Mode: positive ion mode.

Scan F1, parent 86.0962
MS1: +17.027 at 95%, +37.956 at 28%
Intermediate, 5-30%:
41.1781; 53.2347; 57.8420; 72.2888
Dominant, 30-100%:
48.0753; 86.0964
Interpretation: Ion formula C5H12N+; adduct and structure open. A better scan would help confirm this. Much of the strong signal is not assigned to this ion. Observed at 12.5 min. CE 50.

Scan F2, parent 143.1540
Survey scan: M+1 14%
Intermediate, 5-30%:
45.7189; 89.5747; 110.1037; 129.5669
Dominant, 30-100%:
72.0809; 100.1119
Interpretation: C8H19N2+; most likely C8H18N2 as [M+H]+. No structure assigned. Observed at 12.5 min. CE 50.
Assigned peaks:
72.0809 C4H10N+
100.1119 C6H14N+

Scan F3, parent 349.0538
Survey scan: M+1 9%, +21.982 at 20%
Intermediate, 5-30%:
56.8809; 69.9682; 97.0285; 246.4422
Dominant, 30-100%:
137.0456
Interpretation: [M+H]+ of C10H13N4O8P; probably Inosine-5'-monophosphate, O=c1nc[nH]c2c1ncn2C1OC(COP(=O)(O)O)C(O)C1O or a near isomer. Observed at 12.5 min. CE 50.
Possible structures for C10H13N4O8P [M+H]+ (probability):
Inosine-5'-monophosphate, O=c1nc[nH]c2c1ncn2C1OC(COP(=O)(O)O)C(O)C1O 30%
Inosine 2'-phosphate, O=c1nc[nH]c2c1ncn2C1OC(CO)C(O)C1OP(=O)(O)O 3%
none of these 67%
Assigned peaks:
97.0285 C5H5O2+
137.0456 C5H5N4O+

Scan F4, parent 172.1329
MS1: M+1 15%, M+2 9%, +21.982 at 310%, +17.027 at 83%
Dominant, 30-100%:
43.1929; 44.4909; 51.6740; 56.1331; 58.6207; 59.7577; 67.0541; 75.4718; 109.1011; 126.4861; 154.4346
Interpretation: Ion formula C9H18NO2+; adduct and structure open. Much of the strong signal is not assigned to this ion. Observed at 12.5 min. CE 50.

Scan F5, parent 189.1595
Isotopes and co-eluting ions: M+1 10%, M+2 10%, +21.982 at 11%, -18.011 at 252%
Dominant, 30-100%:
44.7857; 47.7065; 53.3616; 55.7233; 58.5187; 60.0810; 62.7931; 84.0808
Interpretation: Ion formula C9H21N2O2+; adduct and structure open. Much of the strong signal is not assigned to this ion. Observed at 12.5 min. CE 50.

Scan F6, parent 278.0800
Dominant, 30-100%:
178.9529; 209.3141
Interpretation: Ion formula C9H16N3O5S+; adduct and structure open. A better scan would help confirm this. Much of the strong signal is not assigned to this ion. Observed at 12.5 min. CE 50.

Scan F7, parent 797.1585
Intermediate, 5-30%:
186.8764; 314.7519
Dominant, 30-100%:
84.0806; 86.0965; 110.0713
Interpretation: By mass alone: 110.0713 C5H8N3+, 86.0965 C5H12N+, 84.0806 C5H10N+. Often a marker: 110.0713 (histidine immonium), 86.0965 (leucine or isoleucine immonium), 84.0806 (lysine or pipecolate immonium); isomers are possible. The spectrum may be mixed. Observed at 12.5 min. CE 50.

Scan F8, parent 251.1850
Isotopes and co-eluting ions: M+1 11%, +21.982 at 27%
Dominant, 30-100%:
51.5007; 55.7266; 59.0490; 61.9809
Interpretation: Ion formula C12H27O5+; adduct and structure open. A better scan would help confirm this. Much of the strong signal is not assigned to this ion. Observed at 12.5 min. CE 50.

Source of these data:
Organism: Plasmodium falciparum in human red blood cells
Acquired on: Thermo Orbitrap Exploris 240
Dose: 41 µM
Time: 12 h
Health: infected
Strain: PfD7-GFP
Material: red blood cells
Run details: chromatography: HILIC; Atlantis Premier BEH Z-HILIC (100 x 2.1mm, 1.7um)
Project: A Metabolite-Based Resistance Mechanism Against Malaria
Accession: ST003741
